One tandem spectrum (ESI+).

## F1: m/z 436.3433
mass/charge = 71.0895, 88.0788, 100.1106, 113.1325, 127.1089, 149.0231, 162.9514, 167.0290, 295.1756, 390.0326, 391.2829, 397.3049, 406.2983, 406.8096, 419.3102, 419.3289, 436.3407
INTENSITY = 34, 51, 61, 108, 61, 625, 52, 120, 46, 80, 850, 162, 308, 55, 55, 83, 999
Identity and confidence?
C26H46NO4+; most likely C26H42O4 as [M+NH4]+. No structure assigned. Likely class: Benzene and substituted derivatives. A better scan would help confirm this. Confidence 0.88. RT = 451 s.
Peaks:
113.1325 C8H17+
149.0231 C8H5O3+
391.2829 C24H39O4+
436.3407 C26H46NO4+ (precursor)

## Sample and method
Organism or sample type: Homo sapiens
This injection: clinical group: scleroderma, high risk, borderline pulmonary pressures; material: plasma; treatment: rest; method: reversed-phase LC-MS, positive mode, QTOF
Title: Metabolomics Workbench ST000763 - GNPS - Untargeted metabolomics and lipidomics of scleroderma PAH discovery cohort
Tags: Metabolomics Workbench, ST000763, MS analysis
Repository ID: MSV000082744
